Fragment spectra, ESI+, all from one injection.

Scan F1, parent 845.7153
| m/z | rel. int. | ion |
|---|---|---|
| 184.074 | 20 | C9H12O4+• |
| 648.630 | 3 |  |
| 652.602 | 3 |  |
| 660.597 | 4 |  |
| 666.641 | 3 |  |
| 776.606 | 4 |  |
| 787.603 | 9 |  |
| 787.669 | 100 | C46H91O9+ loss of C2H6N2 |
| 828.697 | 4 |  |
| 835.657 | 4 |  |
Interpretation: Probably HexCer 42:1;O3, C48H93NO9, as [M+NH4]+. This scan alone may not settle the call. Retention 7.7 min.

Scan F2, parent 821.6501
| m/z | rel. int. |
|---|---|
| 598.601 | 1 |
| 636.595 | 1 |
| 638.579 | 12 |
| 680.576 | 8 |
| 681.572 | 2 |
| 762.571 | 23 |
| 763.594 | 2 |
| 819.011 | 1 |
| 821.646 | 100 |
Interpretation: Composition C46H91N2NaO6P+; not identified further. Retention 7.5 min.

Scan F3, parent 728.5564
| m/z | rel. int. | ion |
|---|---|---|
| 292.299 | 1 |  |
| 305.285 | 1 |  |
| 339.289 | 44 | C21H39O3+ |
| 365.305 | 1 |  |
| 390.277 | 23 |  |
| 462.295 | 3 | C23H45NO6P+ |
| 464.311 | 1 |  |
| 587.536 | 17 |  |
| 710.545 | 1 |  |
| 728.558 | 100 | precursor |
Interpretation: Tentatively the lipid PE O-36:3 (C41H78NO7P, [M+H]+). Retention 7.2 min.

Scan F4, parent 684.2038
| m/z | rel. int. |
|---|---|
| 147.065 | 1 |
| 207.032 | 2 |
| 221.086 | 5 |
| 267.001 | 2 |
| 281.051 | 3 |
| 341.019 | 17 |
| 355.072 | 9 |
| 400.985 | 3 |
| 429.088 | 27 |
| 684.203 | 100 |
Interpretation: Reads as siloxane background ion. Retention 8.1 min.

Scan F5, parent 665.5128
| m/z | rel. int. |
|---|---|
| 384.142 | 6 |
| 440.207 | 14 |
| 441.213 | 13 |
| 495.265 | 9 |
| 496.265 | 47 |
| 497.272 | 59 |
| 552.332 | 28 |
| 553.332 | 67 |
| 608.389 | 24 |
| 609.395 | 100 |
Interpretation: Composition C41H70NaO5+; not identified further. Another ion of the same compound would help confirm this. Retention 7.6 min.

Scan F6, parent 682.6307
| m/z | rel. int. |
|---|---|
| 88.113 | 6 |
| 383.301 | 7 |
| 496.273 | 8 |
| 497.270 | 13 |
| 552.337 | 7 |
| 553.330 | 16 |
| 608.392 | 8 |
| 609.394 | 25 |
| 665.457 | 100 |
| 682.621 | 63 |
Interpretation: Tentative composition C42H84NO5+. Much of the strong signal is not assigned to this ion. Retention 8.0 min.

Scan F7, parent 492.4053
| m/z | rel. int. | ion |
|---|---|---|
| 88.112 | 2 |  |
| 102.128 | 100 | C6H16N+ |
| 307.109 | 2 |  |
| 369.019 | 2 |  |
| 383.026 | 2 |  |
| 457.334 | 2 |  |
| 474.214 | 4 |  |
| 475.174 | 2 |  |
| 475.310 | 2 |  |
| 492.405 | 74 | precursor |
Interpretation: Tentative composition C30H54NO4+. This scan alone may not settle the call. Retention 8.8 min.

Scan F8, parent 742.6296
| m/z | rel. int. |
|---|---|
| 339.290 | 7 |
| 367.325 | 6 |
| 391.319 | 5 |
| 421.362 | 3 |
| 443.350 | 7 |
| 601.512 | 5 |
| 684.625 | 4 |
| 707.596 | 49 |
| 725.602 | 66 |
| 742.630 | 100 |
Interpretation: Composition C47H84NO5+; not identified further. Retention 8.6 min.

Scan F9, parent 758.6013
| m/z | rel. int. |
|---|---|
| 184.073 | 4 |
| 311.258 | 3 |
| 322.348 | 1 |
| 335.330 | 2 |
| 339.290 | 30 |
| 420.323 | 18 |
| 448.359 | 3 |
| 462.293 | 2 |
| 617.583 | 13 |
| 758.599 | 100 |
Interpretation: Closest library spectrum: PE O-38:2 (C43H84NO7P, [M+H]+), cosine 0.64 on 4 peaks; too weak to name it. No confident formula. Mass differences fit C2H8NO4P to 617.583. Retention 8.2 min.

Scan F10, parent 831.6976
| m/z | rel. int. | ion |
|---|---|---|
| 184.073 | 100 | C5H15NO4P+ |
| 185.076 | 11 |  |
| 186.081 | 5 |  |
| 631.566 | 4 |  |
| 632.565 | 7 |  |
| 772.604 | 5 |  |
| 772.640 | 4 |  |
| 773.620 | 100 | C43H86N2O7P+ loss of C4H10 |
Interpretation: Tentative composition C47H96N2O7P+. Retention 7.5 min.

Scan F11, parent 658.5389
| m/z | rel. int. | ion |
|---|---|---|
| 293.226 | 5 | C22H29+ |
| 309.240 | 3 |  |
| 311.238 | 10 | C22H31O+ |
| 313.273 | 59 | C19H37O3+ |
| 339.289 | 2 |  |
| 385.272 | 11 | C25H37O3+ |
| 389.304 | 2 |  |
| 623.505 | 12 | C41H67O4+ loss of H2O + NH3 |
| 641.514 | 16 | C41H69O5+ loss of NH3 |
| 658.540 | 100 | precursor |
Interpretation: Tentative composition C41H72NO5+. Retention 7.5 min.

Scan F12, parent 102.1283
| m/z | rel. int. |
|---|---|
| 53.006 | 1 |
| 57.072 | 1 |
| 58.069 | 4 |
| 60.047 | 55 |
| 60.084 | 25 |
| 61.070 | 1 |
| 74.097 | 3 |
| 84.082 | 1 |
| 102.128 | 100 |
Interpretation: Tentative composition C6H16N+. Retention 8.7 min.

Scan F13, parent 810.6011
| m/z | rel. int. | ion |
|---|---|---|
| 184.073 | 6 | C5H15NO4P+ |
| 493.423 | 12 | C31H57O4+ |
| 519.438 | 9 | C33H59O4+ |
| 521.455 | 60 | C33H61O4+ |
| 523.470 | 24 | C33H63O4+ |
| 547.467 | 17 |  |
| 549.486 | 35 | C35H65O4+ |
| 775.673 | 14 |  |
| 793.695 | 15 |  |
| 810.596 | 100 | precursor |
Interpretation: Tentatively the lipid PC 38:4 (C46H84NO8P, [M+H]+). This spectrum alone may not be enough to confirm it. Retention 8.8 min.

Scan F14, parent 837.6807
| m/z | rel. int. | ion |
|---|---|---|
| 654.614 | 12 |  |
| 778.606 | 25 | C44H86NNaO6P+ loss of C3H9N |
| 837.679 | 100 | precursor |
Interpretation: [M+Na]+ of SM 42:1;O2, C47H95N2O6P. Retention 8.2 min.

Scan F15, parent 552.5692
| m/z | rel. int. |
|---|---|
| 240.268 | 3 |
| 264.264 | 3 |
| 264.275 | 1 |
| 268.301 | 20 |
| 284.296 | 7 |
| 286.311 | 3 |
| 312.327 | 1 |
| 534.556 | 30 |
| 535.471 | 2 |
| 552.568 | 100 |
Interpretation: Likely formula C36H73NO2 ([M+H]+, ion C36H74NO2+). Retention 8.0 min.

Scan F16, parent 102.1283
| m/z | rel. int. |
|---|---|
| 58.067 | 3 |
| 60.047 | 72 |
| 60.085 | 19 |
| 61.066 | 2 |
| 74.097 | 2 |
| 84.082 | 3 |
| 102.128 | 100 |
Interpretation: Tentative composition C6H16N+. Retention 7.3 min.

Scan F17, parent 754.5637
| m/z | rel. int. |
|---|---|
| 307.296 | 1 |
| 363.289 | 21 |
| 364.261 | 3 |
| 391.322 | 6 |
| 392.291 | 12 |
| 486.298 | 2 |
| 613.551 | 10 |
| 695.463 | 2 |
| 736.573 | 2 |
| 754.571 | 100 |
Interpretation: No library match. Candidate ion formulas, none certain: C46H76NO7+, score 0.09. Retention 7.5 min.

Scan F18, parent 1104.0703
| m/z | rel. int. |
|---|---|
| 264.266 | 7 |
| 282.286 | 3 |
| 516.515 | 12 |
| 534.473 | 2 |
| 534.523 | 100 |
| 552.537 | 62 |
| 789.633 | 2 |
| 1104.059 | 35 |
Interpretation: Tentative composition C70H139N2O6+. Much of the strong signal is not assigned to this ion. Retention 7.2 min.

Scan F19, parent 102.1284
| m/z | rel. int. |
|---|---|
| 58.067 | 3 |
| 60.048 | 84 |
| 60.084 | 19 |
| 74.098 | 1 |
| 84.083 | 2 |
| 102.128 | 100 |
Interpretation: Tentative composition C6H16N+. Retention 7.9 min.

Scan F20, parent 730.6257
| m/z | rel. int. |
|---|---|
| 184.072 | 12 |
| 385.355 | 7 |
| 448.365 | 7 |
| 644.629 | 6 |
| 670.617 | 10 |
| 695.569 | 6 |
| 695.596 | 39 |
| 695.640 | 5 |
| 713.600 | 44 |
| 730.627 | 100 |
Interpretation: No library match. No confident formula. Mass differences fit NH3 to 713.600, C3H2O3 to 644.629. Retention 8.7 min.

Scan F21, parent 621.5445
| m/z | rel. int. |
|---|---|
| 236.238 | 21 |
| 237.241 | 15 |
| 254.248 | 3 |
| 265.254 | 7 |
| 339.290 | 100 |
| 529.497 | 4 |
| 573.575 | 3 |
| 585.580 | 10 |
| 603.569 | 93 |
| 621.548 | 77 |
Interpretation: Likely formula C39H72O5 ([M+H]+, ion C39H73O5+). Retention 8.0 min.

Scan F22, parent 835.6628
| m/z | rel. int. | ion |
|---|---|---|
| 652.599 | 12 |  |
| 776.591 | 23 | C44H84NNaO6P+ loss of C3H9N |
| 832.995 | 1 |  |
| 835.665 | 100 | precursor |
Interpretation: Probably SM 42:2;O2, C47H93N2O6P, as [M+Na]+. Retention 7.7 min.

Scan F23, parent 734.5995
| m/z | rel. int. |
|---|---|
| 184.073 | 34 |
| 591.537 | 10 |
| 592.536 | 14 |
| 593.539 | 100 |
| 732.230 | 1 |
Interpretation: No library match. Candidate ion formulas, none certain: C41H85NO7P+, score 0.22. Retention 7.1 min.

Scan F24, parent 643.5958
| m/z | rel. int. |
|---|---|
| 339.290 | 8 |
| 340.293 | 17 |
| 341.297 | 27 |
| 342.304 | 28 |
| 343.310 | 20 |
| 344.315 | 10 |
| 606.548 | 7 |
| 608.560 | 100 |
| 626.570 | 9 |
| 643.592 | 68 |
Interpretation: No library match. Candidate ion formulas, none certain: C38H79N2O5+, score 0.86. Top candidate: [M+NH4]+ of C38H75NO5. If C38H79N2O5+: fragment formulas: 626.570 C38H76NO5+, 608.560 C38H74NO4+, 343.310 C23H39N2+, 341.297 C23H37N2+, 339.290 C21H39O3+. Mass differences fit H2O + NH3 to 608.560. Retention 8.5 min.

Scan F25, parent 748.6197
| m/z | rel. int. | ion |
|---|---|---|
| 184.073 | 23 | C5H15NO4P+ |
| 605.550 | 10 | C39H73O4+ |
| 606.553 | 16 |  |
| 607.557 | 100 |  |
Interpretation: Likely formula C42H86NO7P ([M+H]+, ion C42H87NO7P+). Retention 7.4 min.

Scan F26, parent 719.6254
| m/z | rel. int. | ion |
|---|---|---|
| 59.062 | 6 |  |
| 88.112 | 19 | C5H14N+ |
| 578.527 | 17 |  |
| 604.530 | 7 |  |
| 614.635 | 5 |  |
| 632.638 | 8 | C42H82NO2+ loss of H2NNaO3 |
| 656.627 | 10 |  |
| 684.576 | 11 |  |
| 702.588 | 11 |  |
| 719.624 | 100 | precursor |
Interpretation: Tentative composition C42H84N2NaO5+. Another ion of the same compound would help confirm this. Retention 8.6 min.

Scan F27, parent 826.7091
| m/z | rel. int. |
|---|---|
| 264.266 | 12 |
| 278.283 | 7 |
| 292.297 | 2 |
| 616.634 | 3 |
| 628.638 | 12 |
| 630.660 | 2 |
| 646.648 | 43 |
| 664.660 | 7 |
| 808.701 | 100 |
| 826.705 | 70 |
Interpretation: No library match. No confident formula. Mass differences fit H2O to 808.701, C6H12O6 to 646.648. Retention 8.6 min.

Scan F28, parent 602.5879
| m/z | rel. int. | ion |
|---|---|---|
| 236.237 | 17 | C16H30N+ |
| 262.254 | 17 | C18H32N+ |
| 313.275 | 3 | C22H35N+• |
| 314.277 | 6 |  |
| 315.281 | 4 |  |
| 328.294 | 5 |  |
| 329.294 | 4 |  |
| 567.525 | 23 |  |
| 584.576 | 6 | C40H74NO+ loss of H2O |
| 602.586 | 100 | precursor |
Interpretation: Composition C40H76NO2+; not identified further. Retention 8.1 min.

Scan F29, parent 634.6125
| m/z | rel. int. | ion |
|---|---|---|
| 236.237 | 3 |  |
| 238.252 | 4 | C16H32N+ |
| 250.253 | 41 | C17H32N+ |
| 264.269 | 5 | C18H34N+ |
| 268.264 | 7 | C17H34NO+ |
| 586.589 | 4 | C40H76NO+ loss of CH4O2 |
| 598.591 | 15 | C41H76NO+ loss of 2 H2O |
| 616.602 | 100 | C41H78NO2+ loss of H2O |
| 634.615 | 28 | precursor |
Interpretation: Likely formula C41H79NO3 ([M+H]+, ion C41H80NO3+). Likely class: Sphingolipids. Retention 8.3 min.

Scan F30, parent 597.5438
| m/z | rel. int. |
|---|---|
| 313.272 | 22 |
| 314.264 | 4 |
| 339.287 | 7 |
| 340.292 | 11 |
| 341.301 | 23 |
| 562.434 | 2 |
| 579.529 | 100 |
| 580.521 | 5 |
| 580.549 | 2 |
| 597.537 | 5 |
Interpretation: Composition C37H73O5+; not identified further. Another ion of the same compound would help confirm this. Retention 8.4 min.

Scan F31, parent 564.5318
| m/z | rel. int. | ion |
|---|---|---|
| 81.073 | 2 |  |
| 211.202 | 8 |  |
| 250.249 | 2 |  |
| 252.269 | 8 | C17H34N+ |
| 264.267 | 6 |  |
| 279.278 | 2 |  |
| 280.263 | 60 | C18H34NO+ |
| 282.278 | 100 | C18H36NO+ |
| 546.525 | 2 |  |
| 562.692 | 2 |  |
Interpretation: Likely formula C36H69NO3 ([M+H]+, ion C36H70NO3+). Retention 7.6 min.

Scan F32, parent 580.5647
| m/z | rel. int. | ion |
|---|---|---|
| 266.285 | 5 | C18H36N+ |
| 278.284 | 55 | C19H36N+ |
| 296.295 | 8 | C19H38NO+ |
| 517.457 | 1 |  |
| 532.547 | 3 |  |
| 544.522 | 2 |  |
| 544.552 | 8 |  |
| 545.501 | 2 |  |
| 562.553 | 100 | C37H72NO2+ loss of H2O |
| 580.561 | 31 | precursor |
Interpretation: Tentatively the lipid Cer 37:1;O2 (C37H73NO3, [M+H]+). Retention 7.6 min.

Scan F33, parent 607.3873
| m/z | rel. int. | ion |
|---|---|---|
| 327.079 | 6 |  |
| 363.171 | 1 |  |
| 383.126 | 2 |  |
| 383.141 | 5 | C22H24O4P+ |
| 439.201 | 18 | C26H32O4P+ |
| 495.265 | 44 | C30H40O4P+ |
| 551.321 | 37 |  |
| 607.387 | 100 | precursor |
Interpretation: Likely formula C38H55O4P ([M+H]+, ion C38H56O4P+). Retention 7.6 min.
Candidates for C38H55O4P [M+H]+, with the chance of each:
- CC(C)(C)c1ccc(OP(=O)(Oc2ccc(C(C)(C)C)cc2C(C)(C)C)Oc2ccc(C(C)(C)C)cc2C(C)(C)C)cc1 (in silico), p=0.16
- (2-tert-butylphenyl) bis(2,4-ditert-butylphenyl) phosphate, CC(C)(C)c1ccc(OP(=O)(Oc2ccccc2C(C)(C)C)Oc2ccc(C(C)(C)C)cc2C(C)(C)C)c(C(C)(C)C)c1, p=0.04
- none of these, p=0.80

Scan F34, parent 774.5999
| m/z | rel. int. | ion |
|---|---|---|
| 184.072 | 11 | C5H15NO4P+ |
| 633.579 | 100 | C41H77O4+ |
Interpretation: Composition C43H85NO8P+; not identified further. Likely class: Glycerophospholipids. Retention 7.9 min.

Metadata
Organism: Homo sapiens
Treatment: oleic acid 200 uM
Medium: delipidated serum DMEM
Strain: HuH-7 Lok
Material: cultured hepatoma cells
Method: positive mode QTOF lipidomics
Time: 24 h
Genotype: PPP1R3B knockdown (shRNA 2640)
Study: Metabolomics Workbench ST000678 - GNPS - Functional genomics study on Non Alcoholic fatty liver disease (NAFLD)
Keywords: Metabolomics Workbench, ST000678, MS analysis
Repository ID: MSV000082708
